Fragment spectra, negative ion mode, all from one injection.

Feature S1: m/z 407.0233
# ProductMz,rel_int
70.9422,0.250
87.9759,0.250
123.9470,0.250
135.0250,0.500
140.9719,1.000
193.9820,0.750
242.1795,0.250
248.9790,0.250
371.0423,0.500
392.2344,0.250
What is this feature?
Likely inorganic or metal-containing ion. (p = 0.65) The spectrum may be mixed. It comes off at 3.6 min.

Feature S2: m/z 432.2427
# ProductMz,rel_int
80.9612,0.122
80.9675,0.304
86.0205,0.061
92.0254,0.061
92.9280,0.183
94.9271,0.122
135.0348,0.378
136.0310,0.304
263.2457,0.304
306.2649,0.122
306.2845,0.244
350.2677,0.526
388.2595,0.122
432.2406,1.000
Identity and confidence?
Tentative composition C21H38NO6S-. A better scan would help confirm this. The spectrum may be mixed. It comes off at 3.6 min.

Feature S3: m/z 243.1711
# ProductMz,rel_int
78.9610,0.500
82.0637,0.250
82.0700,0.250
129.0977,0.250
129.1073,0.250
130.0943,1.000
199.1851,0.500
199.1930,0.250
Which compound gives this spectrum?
Tentative composition C12H23N2O3-. A better scan would help confirm this. Much of the strong signal is not assigned to this ion. It comes off at 3.6 min.

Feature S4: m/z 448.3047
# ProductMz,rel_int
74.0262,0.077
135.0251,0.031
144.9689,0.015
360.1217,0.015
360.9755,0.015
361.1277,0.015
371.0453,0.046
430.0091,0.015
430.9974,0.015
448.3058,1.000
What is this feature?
Tentative composition C26H42NO5-. A better scan would help confirm this. It comes off at 3.6 min.

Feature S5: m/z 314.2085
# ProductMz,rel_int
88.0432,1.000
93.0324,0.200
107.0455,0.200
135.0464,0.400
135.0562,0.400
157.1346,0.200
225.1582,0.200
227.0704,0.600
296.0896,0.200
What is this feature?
Tentative composition C15H28N3O4-. A better scan would help confirm this. Much of the strong signal is not assigned to this ion. It comes off at 3.6 min.

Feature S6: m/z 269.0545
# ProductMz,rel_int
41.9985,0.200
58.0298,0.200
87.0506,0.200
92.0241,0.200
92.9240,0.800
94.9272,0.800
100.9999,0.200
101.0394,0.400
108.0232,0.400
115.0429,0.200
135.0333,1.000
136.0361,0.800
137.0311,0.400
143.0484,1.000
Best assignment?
Ion formula C8H14ClN2O6-; adduct and structure open. A better scan would help confirm this. Much of the strong signal is not assigned to this ion. It comes off at 3.6 min.

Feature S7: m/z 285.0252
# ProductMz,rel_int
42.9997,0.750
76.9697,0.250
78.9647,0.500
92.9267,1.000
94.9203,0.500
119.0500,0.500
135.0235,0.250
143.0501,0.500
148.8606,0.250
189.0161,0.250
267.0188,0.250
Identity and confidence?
Likely inorganic or metal-containing ion. A better scan would help confirm this. (p = 0.78). It comes off at 3.6 min.

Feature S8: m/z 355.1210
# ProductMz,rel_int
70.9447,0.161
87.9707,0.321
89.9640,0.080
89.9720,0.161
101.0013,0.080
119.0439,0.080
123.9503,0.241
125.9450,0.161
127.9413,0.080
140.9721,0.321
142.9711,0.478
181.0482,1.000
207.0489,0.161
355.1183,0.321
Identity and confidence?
Tentative composition C20H19O6-. A better scan would help confirm this. Much of the strong signal is not assigned to this ion. It comes off at 3.6 min.

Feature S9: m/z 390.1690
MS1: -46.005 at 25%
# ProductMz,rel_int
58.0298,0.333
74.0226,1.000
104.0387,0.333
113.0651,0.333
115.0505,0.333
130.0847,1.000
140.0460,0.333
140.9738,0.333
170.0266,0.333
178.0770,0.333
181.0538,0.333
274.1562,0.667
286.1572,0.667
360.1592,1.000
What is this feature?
Tentative composition C16H28N3O6S-. Another ion of the same compound would help confirm this. (p = 0.74). It comes off at 3.6 min.
Peaks: 360.1592 C15H26N3O5S- loss of CH2O; 274.1562 C15H20N3O2-; 181.0538 C6H13O4S-; 170.0266 C7H8NO2S-; 140.0460 C5H6N3O2-; 115.0505 C4H7N2O2-; 58.0298 C2H4NO-

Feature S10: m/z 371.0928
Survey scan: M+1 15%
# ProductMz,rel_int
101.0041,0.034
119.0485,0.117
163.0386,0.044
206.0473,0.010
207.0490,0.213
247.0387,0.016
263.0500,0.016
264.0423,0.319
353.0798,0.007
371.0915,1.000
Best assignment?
Unknown. It comes off at 3.7 min.

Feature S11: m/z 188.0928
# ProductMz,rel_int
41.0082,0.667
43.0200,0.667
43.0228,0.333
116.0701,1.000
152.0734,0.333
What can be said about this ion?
Ion formula C8H14NO4-; adduct and structure open. A better scan would help confirm this. Much of the strong signal is not assigned to this ion. It comes off at 3.7 min.

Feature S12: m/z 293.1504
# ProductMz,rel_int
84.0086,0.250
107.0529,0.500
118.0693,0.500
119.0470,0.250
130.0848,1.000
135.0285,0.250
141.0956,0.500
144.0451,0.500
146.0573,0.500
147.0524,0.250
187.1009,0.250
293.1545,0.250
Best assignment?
Tentative composition C15H21N2O4-. A better scan would help confirm this. Much of the strong signal is not assigned to this ion. It comes off at 3.7 min.

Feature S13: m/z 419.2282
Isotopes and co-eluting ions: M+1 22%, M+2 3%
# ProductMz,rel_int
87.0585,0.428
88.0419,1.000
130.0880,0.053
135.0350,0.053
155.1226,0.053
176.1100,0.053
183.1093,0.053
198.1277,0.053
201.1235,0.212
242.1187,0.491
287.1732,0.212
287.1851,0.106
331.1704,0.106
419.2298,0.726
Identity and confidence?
Likely formula C21H32N4O5 ([M-H]-, ion C21H31N4O5-). It comes off at 3.7 min.

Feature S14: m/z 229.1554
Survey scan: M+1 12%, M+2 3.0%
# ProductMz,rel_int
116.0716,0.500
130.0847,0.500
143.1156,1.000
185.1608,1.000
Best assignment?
Tentative composition C11H21N2O3-. Much of the strong signal is not assigned to this ion. It comes off at 3.7 min.

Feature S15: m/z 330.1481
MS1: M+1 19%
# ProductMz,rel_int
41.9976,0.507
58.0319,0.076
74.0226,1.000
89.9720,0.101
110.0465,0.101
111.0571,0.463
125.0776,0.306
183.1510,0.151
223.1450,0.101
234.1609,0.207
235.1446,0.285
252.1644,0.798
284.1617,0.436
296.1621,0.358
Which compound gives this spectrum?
Likely formula C14H25N3O4S ([M-H]-, ion C14H24N3O4S-). (p = 0.72). It comes off at 3.7 min.
Peaks: 296.1621 C14H22N3O4- loss of H2S; 284.1617 C13H22N3O4- loss of CH2S; 235.1446 C13H19N2O2- loss of CH5NO2S; 234.1609 C13H20N3O- loss of CH4O3S; 223.1450 C12H19N2O2-; 183.1510 C10H19N2O-; 111.0571 C5H7N2O-; 110.0465 C2H8NO4-; 41.9976 CNO-

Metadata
Species: Homo sapiens
MS platform: ABI Sciex 6600 TripleTOF
Genotype: wild type
Material: Cultured cells
Strain: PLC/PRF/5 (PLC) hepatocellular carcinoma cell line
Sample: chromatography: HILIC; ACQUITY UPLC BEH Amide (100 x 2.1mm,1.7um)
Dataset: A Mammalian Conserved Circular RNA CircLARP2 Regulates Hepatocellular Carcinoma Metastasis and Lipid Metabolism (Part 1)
